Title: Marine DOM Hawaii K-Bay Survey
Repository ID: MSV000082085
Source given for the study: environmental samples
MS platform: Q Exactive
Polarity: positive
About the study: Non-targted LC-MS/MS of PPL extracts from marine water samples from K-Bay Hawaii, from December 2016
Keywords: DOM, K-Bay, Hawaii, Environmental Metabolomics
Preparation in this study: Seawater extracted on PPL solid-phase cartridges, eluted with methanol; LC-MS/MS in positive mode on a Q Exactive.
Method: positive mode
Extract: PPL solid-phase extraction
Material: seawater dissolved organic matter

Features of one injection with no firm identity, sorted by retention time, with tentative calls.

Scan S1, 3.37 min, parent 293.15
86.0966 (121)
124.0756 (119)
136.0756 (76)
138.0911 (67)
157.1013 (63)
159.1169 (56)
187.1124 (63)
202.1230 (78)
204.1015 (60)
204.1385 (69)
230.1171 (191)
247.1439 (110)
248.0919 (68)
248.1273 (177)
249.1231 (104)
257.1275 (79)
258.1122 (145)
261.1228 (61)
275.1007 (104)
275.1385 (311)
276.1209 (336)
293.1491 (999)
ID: Fragments with one fitting formula: 159.1169 C12H15+, 157.1013 C12H13+, 138.0911 C8H12NO+, 136.0756 C8H10NO+, 124.0756 C7H10NO+, 86.0966 C5H12N+. Commonly read as 136.0756 (tyrosine immonium), 86.0966 (leucine or isoleucine immonium), though other structures fit.

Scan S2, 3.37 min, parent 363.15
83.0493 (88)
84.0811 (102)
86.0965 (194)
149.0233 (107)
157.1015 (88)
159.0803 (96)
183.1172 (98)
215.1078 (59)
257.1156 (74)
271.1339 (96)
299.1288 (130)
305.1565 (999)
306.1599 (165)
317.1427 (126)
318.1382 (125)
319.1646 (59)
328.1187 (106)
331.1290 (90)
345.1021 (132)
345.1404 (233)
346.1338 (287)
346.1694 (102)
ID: Fragments with one fitting formula: 157.1015 C12H13+, 86.0965 C5H12N+, 84.0811 C5H10N+, 83.0493 C5H7O+. Commonly read as 86.0965 (leucine or isoleucine immonium), though other structures fit.

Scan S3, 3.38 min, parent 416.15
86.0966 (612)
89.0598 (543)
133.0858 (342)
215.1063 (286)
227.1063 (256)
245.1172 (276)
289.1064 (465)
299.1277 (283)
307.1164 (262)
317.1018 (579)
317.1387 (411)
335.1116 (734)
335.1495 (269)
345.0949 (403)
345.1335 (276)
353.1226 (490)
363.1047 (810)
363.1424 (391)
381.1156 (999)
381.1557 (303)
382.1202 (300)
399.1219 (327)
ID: Fragments with one fitting formula: 133.0858 C6H13O3+, 89.0598 C4H9O2+, 86.0966 C5H12N+. Commonly read as 133.0858 (polyethylene glycol unit), 89.0598 (polyethylene glycol unit), 86.0966 (leucine or isoleucine immonium), though other structures fit.

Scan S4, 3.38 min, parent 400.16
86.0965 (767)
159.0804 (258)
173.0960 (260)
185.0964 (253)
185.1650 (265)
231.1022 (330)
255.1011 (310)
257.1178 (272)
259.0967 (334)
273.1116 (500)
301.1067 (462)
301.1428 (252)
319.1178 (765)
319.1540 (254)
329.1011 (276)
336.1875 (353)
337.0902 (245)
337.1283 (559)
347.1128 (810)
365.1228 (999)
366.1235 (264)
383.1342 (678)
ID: Fragments with one fitting formula: 86.0965 C5H12N+. Commonly read as 86.0965 (leucine or isoleucine immonium), though other structures fit.

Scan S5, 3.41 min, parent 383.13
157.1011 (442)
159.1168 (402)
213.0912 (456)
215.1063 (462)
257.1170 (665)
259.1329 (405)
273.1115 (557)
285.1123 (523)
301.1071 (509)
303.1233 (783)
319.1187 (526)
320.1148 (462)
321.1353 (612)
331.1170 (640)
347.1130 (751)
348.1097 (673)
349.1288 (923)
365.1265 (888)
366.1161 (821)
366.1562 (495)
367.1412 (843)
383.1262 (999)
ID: Reads as calcium adduct ion (CaC16H27N2O4S+).

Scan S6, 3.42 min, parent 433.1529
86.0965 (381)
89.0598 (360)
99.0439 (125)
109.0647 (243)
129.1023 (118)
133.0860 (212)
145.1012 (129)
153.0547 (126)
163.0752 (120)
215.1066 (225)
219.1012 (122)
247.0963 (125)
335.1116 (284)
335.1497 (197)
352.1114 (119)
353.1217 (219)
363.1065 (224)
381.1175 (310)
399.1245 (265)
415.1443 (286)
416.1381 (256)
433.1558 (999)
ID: Fragments with one fitting formula: 153.0547 C8H9O3+, 145.1012 C11H13+, 133.0860 C6H13O3+, 129.1023 C6H13N2O+, 109.0647 C7H9O+, 99.0439 C5H7O2+, 89.0598 C4H9O2+, 86.0965 C5H12N+. Commonly read as 133.0860 (polyethylene glycol unit), 89.0598 (polyethylene glycol unit), 86.0965 (leucine or isoleucine immonium), though other structures fit.

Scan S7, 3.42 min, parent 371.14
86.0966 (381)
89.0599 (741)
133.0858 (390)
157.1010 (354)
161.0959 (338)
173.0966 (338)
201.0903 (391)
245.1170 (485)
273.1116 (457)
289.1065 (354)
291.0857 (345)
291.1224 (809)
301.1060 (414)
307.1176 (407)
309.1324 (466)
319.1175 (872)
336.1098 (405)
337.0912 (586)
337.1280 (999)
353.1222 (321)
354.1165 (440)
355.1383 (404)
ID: Reads as calcium adduct ion (CaC13H31O7S+).

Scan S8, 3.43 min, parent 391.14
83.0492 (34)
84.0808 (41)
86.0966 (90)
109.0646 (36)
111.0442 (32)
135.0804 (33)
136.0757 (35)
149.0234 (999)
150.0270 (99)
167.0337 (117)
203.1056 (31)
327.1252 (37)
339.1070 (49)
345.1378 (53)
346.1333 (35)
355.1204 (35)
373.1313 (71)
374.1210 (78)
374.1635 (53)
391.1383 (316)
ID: Fragments with one fitting formula: 86.0966 C5H12N+.

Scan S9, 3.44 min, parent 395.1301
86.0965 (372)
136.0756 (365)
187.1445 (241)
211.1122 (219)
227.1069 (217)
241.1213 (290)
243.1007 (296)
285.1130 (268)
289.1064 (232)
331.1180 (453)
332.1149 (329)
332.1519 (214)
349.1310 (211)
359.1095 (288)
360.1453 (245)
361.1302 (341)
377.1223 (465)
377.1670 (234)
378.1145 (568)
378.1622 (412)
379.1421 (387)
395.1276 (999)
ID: Likely metal adduct ion.

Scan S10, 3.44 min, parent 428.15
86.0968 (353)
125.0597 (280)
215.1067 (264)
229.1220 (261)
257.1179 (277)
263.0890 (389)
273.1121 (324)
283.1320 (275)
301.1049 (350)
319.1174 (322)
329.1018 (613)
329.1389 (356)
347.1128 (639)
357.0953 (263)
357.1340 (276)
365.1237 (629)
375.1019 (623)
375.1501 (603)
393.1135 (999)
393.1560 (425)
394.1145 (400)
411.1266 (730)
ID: Fragments with one fitting formula: 125.0597 C7H9O2+, 86.0968 C5H12N+. Commonly read as 86.0968 (leucine or isoleucine immonium), though other structures fit.

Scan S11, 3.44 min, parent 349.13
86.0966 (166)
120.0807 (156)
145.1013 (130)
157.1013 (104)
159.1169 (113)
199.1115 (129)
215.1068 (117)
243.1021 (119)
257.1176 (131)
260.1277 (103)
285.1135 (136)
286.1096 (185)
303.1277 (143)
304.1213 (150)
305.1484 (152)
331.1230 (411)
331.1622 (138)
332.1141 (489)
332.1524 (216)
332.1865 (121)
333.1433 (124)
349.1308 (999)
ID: Fragments with one fitting formula: 159.1169 C12H15+, 157.1013 C12H13+, 145.1013 C11H13+, 120.0807 C8H10N+, 86.0966 C5H12N+. Commonly read as 120.0807 (phenylalanine immonium), 86.0966 (leucine or isoleucine immonium), though other structures fit.

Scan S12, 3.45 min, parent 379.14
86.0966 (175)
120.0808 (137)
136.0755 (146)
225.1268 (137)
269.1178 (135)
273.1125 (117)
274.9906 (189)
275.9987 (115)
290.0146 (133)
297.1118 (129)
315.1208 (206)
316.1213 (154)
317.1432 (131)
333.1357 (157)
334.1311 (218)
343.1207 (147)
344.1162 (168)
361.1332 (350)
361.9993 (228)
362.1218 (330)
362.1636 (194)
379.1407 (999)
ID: Fragments with one fitting formula: 136.0755 C8H10NO+, 120.0808 C8H10N+, 86.0966 C5H12N+. Commonly read as 136.0755 (tyrosine immonium), 120.0808 (phenylalanine immonium), 86.0966 (leucine or isoleucine immonium), though other structures fit.

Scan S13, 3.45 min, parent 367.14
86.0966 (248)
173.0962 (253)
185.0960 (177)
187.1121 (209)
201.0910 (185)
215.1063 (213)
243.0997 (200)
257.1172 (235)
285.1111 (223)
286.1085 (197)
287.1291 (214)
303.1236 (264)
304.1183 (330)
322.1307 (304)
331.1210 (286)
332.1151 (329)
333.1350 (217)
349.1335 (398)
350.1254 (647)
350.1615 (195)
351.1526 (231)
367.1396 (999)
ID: Likely metal adduct ion.

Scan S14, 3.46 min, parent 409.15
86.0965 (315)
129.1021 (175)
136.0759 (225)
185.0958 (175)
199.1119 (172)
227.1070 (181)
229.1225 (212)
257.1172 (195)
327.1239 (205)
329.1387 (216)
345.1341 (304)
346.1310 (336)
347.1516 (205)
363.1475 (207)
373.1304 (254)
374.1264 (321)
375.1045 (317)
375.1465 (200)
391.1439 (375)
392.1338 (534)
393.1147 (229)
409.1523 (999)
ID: Fragments with one fitting formula: 136.0759 C8H10NO+, 129.1021 C6H13N2O+, 86.0965 C5H12N+. Commonly read as 136.0759 (tyrosine immonium), 86.0965 (leucine or isoleucine immonium), though other structures fit.

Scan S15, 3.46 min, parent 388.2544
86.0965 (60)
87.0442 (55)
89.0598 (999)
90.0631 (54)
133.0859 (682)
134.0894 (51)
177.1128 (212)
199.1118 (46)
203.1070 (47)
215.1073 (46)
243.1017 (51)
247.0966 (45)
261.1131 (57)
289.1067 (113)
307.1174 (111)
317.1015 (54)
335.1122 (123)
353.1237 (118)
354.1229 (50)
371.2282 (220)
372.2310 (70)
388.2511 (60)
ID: Fragments with one fitting formula: 133.0859 C6H13O3+, 89.0598 C4H9O2+, 87.0442 C4H7O2+, 86.0965 C5H12N+. Commonly read as 133.0859 (polyethylene glycol unit), 89.0598 (polyethylene glycol unit), though other structures fit. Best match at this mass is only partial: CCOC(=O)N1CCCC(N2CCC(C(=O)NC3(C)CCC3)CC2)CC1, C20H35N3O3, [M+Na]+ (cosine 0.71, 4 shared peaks).

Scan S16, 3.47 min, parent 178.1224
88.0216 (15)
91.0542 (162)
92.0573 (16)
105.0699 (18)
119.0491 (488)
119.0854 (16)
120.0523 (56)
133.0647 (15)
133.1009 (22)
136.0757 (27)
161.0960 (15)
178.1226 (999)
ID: Fragments with one fitting formula: 136.0757 C8H10NO+, 91.0542 C7H7+. Commonly read as 91.0542 (benzyl or tropylium), though other structures fit.

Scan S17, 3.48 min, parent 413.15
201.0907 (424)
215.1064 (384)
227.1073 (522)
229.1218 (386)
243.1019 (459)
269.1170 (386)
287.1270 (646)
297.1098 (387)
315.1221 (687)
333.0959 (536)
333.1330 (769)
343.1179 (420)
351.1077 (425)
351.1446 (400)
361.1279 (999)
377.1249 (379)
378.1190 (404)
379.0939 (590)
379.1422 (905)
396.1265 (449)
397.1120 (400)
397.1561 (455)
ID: Likely metal adduct ion.

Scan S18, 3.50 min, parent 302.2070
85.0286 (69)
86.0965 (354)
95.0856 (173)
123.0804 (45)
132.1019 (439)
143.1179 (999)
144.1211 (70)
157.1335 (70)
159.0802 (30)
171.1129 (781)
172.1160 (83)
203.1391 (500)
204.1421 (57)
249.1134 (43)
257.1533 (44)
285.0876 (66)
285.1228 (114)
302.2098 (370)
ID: Fragments with one fitting formula: 171.1129 C8H15N2O2+, 157.1335 C8H17N2O+, 143.1179 C7H15N2O+, 132.1019 C6H14NO2+, 95.0856 C7H11+, 86.0965 C5H12N+, 85.0286 C4H5O2+. Commonly read as 86.0965 (leucine or isoleucine immonium), though other structures fit.

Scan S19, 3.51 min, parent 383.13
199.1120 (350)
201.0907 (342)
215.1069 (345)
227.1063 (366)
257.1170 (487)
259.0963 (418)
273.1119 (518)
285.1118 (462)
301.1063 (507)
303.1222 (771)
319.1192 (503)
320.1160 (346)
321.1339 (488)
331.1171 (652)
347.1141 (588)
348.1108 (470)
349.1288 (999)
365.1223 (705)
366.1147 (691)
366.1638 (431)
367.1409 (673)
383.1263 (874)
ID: Reads as calcium adduct ion (CaC16H27N2O4S+).

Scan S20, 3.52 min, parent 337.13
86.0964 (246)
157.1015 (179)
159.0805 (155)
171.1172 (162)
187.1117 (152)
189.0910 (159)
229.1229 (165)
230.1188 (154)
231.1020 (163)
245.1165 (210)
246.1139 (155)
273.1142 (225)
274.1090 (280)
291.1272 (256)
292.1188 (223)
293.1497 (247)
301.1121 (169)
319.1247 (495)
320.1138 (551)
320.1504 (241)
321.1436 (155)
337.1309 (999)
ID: Reads as calcium adduct ion (CaC14H23N3O4+). A better scan would help confirm this.

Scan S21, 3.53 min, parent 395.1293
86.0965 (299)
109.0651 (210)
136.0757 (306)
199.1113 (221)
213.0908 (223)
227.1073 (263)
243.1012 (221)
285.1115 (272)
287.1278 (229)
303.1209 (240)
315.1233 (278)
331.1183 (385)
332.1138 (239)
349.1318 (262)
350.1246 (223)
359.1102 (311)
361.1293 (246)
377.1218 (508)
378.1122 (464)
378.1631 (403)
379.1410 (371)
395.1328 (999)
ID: Likely metal adduct ion.

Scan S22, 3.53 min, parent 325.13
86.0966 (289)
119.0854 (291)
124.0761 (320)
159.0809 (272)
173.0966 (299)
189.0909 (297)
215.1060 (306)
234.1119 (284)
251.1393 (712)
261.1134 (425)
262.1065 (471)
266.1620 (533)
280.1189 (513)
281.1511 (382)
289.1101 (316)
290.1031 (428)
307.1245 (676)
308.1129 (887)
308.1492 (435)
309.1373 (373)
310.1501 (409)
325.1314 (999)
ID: Reads as calcium adduct ion (CaC13H26O5Na+). A better scan would help confirm this.
